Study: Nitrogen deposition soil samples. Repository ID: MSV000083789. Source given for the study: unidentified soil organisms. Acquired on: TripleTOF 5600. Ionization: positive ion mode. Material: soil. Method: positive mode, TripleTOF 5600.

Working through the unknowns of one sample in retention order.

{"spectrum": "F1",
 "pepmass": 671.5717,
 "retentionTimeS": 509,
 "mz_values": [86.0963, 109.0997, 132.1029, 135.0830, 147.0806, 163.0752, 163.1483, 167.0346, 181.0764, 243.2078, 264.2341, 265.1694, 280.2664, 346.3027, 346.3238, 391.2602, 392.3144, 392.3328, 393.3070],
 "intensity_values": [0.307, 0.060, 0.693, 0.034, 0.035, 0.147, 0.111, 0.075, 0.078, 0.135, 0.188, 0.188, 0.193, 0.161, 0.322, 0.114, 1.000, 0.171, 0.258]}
By mass alone: 163.1483 C12H19+, 132.1029 C6H14NO2+, 86.0963 C5H12N+. Possible markers: 86.0963 (leucine or isoleucine immonium). No formula scored well. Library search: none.

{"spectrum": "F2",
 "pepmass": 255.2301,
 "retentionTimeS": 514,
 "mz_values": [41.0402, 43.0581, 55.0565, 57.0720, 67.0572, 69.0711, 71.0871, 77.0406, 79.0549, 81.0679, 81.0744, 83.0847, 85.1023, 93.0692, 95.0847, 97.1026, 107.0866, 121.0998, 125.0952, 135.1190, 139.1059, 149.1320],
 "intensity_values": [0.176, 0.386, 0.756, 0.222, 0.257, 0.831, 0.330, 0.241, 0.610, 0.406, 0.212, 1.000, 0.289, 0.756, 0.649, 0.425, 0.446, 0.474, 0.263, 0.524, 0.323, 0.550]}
Ion formula probably C16H31O2+. A better scan would help confirm this.

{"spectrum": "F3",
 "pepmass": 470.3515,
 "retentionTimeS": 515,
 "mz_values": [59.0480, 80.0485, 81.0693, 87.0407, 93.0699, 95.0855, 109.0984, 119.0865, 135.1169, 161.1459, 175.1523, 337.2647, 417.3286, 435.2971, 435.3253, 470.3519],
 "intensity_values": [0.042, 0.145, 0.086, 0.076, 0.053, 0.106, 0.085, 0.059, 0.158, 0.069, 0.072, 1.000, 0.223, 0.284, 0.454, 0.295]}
By mass alone: 135.1169 C10H15+, 119.0865 C9H11+, 95.0855 C7H11+, 93.0699 C7H9+. No formula scored well. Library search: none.

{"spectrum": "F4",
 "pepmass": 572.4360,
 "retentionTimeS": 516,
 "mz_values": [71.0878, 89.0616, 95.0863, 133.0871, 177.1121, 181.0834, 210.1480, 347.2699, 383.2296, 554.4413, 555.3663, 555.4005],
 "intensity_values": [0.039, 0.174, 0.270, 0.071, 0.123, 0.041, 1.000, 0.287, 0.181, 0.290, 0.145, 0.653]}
Ion formula probably C28H62NO10+. The call may need more than this one scan.

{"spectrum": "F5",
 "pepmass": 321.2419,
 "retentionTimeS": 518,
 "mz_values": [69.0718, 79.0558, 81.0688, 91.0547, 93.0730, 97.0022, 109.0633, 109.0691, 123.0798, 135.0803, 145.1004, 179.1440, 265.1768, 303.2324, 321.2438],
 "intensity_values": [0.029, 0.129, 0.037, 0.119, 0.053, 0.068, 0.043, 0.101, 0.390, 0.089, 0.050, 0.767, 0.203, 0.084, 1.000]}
Ion formula probably C20H33O3+. A better scan would help confirm this. Confidence 0.85.
Chance of each structure for C20H32O3 [M+H]+: 12,15-Epoxy-13,14-dimethyloctadeca-12,14,16-trienoic acid, CC=Cc1oc(CCCCCCCCCCC(=O)O)c(C)c1C: 0.04 | CCCCCc1oc(C=CCCCCCCC(=O)O)c(C)c1C (in silico): 0.03 | CCCCCCCC=C1C(=O)C=CC1CCCCCCC(=O)O: 0.03 | none of these: 0.90
Annotated peaks: 81.0688 = C6H9+ | 91.0547 = C7H7+ | 123.0798 = C8H11O+ | 135.0803 = C9H11O+ | 145.1004 = C11H13+ | 179.1440 = C12H19O+ | 303.2324 = C20H31O2+ (loss of H2O) | 321.2438 = C20H33O3+ (precursor)

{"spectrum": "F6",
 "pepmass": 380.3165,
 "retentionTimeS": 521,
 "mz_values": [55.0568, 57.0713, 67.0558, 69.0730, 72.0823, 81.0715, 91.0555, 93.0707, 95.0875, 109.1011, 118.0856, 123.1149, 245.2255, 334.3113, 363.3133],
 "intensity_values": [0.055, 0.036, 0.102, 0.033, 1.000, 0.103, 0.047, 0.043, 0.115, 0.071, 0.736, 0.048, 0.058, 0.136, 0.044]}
Ion formula probably C23H42NO3+. Another ion of the same compound would help confirm this. Some main peaks are unassigned, so the spectrum may be mixed.

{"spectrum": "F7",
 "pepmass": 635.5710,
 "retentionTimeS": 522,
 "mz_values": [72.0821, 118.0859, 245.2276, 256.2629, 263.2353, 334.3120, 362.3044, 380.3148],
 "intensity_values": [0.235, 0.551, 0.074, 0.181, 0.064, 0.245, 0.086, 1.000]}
By mass alone: 118.0859 C5H12NO2+. Ranked ion formulas (unconfirmed): C39H75N2O4+ (score 0.36, explains 83%). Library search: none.

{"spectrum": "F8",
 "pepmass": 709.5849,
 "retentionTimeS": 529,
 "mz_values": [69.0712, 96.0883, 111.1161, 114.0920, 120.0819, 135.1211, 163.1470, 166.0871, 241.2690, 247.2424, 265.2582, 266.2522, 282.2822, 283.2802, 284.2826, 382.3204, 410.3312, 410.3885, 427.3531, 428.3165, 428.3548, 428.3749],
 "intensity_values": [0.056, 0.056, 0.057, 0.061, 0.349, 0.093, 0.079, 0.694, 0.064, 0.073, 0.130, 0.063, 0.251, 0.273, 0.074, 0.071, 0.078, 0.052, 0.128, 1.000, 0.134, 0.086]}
By mass alone: 120.0819 C8H10N+, 114.0920 C6H12NO+, 111.1161 C8H15+. Possible markers: 120.0819 (phenylalanine immonium). No formula scored well. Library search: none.

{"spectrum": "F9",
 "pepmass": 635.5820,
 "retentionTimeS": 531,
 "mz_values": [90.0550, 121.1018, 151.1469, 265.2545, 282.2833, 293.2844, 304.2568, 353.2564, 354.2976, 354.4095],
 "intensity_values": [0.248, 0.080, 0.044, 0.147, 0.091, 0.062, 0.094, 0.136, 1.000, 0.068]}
By mass alone: 121.1018 C9H13+, 90.0550 C3H8NO2+. No formula scored well. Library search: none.

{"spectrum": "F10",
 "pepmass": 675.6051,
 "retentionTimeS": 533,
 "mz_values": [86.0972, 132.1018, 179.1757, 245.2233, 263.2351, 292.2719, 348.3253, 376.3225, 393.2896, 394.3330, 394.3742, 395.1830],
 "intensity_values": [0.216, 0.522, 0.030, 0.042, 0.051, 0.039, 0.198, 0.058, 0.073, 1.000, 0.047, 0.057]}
By mass alone: 86.0972 C5H12N+. Possible markers: 86.0972 (leucine or isoleucine immonium). Ranked ion formulas (unconfirmed): C42H79N2O4+ (score 0.30, explains 70%). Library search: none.

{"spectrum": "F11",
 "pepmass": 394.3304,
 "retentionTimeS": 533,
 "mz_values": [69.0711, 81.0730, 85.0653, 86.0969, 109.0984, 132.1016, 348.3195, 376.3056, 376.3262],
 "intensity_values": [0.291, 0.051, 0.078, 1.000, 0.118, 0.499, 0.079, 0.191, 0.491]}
A weak lead: FA 18:2 amide of leucine, C24H43NO3, [M+H]+. Confidence 0.61.
Annotated peaks: 69.0711 = C5H9+ | 85.0653 = C5H9O+ | 86.0969 = C5H12N+ | 132.1016 = C6H14NO2+

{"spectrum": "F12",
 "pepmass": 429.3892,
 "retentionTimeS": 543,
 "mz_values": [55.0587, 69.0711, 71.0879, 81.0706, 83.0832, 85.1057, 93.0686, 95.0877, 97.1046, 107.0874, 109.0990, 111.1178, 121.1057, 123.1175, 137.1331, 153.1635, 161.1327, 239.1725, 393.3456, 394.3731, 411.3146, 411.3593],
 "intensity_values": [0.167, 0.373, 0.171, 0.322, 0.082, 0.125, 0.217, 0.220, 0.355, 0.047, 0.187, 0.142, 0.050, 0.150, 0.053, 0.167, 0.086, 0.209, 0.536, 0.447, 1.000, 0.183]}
By mass alone: 161.1327 C12H17+, 153.1635 C11H21+, 137.1331 C10H17+, 123.1175 C9H15+, 111.1178 C8H15+, 81.0706 C6H9+. No formula scored well. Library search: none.

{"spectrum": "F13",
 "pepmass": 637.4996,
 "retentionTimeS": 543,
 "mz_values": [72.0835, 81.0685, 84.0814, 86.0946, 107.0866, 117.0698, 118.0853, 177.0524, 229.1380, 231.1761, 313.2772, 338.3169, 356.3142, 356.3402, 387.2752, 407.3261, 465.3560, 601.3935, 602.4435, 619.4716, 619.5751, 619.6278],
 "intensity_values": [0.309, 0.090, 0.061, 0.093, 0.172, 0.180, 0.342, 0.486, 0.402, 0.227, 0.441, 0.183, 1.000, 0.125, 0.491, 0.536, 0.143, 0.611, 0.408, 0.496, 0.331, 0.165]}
By mass alone: 118.0853 C5H12NO2+, 117.0698 C9H9+, 107.0866 C8H11+, 84.0814 C5H10N+. No formula scored well. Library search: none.

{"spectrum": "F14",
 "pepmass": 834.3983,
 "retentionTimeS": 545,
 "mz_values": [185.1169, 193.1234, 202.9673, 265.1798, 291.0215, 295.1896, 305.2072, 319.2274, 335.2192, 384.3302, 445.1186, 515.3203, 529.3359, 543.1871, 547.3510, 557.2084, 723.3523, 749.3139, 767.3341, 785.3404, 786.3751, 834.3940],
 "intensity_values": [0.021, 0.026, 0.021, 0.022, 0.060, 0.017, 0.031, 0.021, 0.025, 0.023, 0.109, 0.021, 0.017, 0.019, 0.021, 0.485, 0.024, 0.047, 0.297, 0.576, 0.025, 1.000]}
Ion formula probably C41H66Cl2NO12+. Confidence 0.57.
Chance of each structure for C41H62Cl2O12 [M+NH4]+: COC1CC(CC2OC(C(C)C(=O)O)C(C)CC2C)OC2(OC(C)(C3CCC(C)(C(O)C(OC)C(C)OC(=O)c4c(C)c(Cl)cc(Cl)c4O)O3)CC2C)C1C: 0.19 | none of these: 0.81
Annotated peaks: 193.1234 = C12H17O2+ | 335.2192 = C20H31O4+ | 723.3523 = C38H56ClO11+ | 767.3341 = C40H57Cl2O10+ (loss of CH9NO2) | 785.3404 = C40H59Cl2O11+ (loss of CH7NO) | 786.3751 = C40H62Cl2NO10+ (loss of CH4O2) | 834.3940 = C41H66Cl2NO12+ (precursor)

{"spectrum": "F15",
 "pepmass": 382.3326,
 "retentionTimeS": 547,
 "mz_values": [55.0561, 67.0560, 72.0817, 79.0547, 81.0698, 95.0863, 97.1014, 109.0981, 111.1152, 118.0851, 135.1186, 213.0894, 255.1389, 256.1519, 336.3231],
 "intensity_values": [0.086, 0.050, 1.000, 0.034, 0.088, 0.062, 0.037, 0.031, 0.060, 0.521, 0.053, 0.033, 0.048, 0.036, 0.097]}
A weak lead: FA 18:1 amide of valine, C23H43NO3, [M+H]+. Confidence 0.59.
Annotated peaks: 72.0817 = C4H10N+ | 81.0698 = C6H9+ | 95.0863 = C7H11+ | 118.0851 = C5H12NO2+

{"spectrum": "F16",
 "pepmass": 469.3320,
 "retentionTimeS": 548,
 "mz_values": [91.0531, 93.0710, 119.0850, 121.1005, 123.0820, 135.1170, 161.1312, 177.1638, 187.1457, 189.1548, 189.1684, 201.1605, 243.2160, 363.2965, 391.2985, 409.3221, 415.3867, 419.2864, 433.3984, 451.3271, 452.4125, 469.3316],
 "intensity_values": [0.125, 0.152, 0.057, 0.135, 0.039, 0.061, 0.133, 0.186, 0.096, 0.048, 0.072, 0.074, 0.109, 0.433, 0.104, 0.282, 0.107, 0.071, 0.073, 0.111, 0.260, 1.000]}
Ion formula probably C30H45O4+.

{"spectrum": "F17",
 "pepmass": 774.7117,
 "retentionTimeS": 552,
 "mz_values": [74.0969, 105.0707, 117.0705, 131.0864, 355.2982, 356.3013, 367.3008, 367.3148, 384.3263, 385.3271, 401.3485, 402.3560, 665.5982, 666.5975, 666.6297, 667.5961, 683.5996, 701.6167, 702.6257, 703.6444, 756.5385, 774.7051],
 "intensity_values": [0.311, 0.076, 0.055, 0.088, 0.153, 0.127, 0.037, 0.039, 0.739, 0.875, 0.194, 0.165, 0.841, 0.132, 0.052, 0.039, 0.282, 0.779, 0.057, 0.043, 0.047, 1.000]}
By mass alone: 131.0864 C10H11+, 117.0705 C9H9+, 105.0707 C8H9+, 74.0969 C4H12N+. No formula scored well. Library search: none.

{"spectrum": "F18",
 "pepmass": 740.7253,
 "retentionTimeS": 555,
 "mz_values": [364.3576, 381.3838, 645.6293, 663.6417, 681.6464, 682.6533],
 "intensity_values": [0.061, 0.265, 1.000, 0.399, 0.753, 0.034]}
Ranked ion formulas (unconfirmed): C50H94NO2+ (score 0.88, explains 79%). The first would be C50H90O2 as [M+NH4]+. Assuming C50H94NO2+: main product ions: 663.6417 C47H83O+, 645.6293 C47H81+, 364.3576 C24H46NO+. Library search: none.

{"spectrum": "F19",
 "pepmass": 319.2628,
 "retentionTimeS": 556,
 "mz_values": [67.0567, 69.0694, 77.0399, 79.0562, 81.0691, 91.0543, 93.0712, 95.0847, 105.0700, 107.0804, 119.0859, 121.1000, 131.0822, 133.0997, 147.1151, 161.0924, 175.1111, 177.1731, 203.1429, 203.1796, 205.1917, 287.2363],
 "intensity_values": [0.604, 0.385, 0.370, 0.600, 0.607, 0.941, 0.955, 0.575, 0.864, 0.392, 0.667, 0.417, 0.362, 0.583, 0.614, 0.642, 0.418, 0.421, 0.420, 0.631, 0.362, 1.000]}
Precursor loses CH4O to 287.2363. By mass alone: 119.0859 C9H11+, 107.0804 C3H11N2O2+, 105.0700 C8H9+, 91.0543 C7H7+, 69.0694 C5H9+. Possible markers: 91.0543 (benzyl or tropylium). No formula scored well. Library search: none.

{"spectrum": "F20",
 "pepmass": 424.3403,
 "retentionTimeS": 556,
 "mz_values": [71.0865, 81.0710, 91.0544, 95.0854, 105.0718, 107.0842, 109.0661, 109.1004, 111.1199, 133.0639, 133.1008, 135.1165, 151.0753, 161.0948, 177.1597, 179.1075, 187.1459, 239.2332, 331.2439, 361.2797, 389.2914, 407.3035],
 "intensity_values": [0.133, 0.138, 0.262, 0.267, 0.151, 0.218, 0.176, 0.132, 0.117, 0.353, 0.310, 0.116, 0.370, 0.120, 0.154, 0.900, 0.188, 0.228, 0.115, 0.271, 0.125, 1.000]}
Ion formula probably C25H46NO4+. The call may need more than this one scan. Confidence 0.68.
Annotated peaks: 71.0865 = C5H11+ | 81.0710 = C6H9+ | 91.0544 = C7H7+ | 95.0854 = C7H11+ | 109.1004 = C8H13+ | 133.0639 = C9H9O+ | 133.1008 = C10H13+ | 135.1165 = C10H15+ | 151.0753 = C9H11O2+ | 179.1075 = C11H15O2+

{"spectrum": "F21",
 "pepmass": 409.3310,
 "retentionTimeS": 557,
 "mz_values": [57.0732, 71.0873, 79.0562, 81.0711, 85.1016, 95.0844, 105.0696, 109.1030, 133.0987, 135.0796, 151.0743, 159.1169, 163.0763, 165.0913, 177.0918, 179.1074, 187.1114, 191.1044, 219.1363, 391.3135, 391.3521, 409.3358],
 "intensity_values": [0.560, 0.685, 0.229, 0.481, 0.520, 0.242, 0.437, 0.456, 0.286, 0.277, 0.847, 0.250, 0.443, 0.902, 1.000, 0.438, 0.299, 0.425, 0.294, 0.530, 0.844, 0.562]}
Ranked ion formulas (unconfirmed): C25H45O4+ (score 0.62, explains 64%). The first would be C25H44O4 as [M+H]+. Assuming C25H45O4+: peaks explained: 219.1363 C14H19O2+, 187.1114 C13H15O+, 179.1074 C11H15O2+, 177.0918 C11H13O2+, 165.0913 C10H13O2+, 163.0763 C10H11O2+, 159.1169 C12H15+, 151.0743 C9H11O2+, 135.0796 C9H11O+, 105.0696 C8H9+, 95.0844 C7H11+, 85.1016 C6H13+, 81.0711 C6H9+. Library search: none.

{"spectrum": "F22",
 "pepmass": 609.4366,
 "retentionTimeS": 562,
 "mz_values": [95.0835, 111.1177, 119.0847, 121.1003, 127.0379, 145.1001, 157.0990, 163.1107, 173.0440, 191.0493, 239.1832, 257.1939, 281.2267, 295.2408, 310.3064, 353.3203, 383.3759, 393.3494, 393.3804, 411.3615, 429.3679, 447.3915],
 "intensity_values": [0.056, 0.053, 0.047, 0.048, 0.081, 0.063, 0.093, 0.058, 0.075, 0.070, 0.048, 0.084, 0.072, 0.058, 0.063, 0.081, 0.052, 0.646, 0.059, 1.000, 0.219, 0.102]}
Likely formula C35H60O8 ([M+H]+, ion C35H61O8+). Likely class: Steroids and steroid derivatives. Confidence 0.70.
Annotated peaks: 111.1177 = C8H15+ | 119.0847 = C9H11+ | 121.1003 = C9H13+ | 127.0379 = C6H7O3+ | 145.1001 = C11H13+ | 163.1107 = C11H15O+ | 173.0440 = C7H9O5+ | 281.2267 = C21H29+ | 295.2408 = C22H31+ | 353.3203 = C26H41+ | 411.3615 = C29H47O+
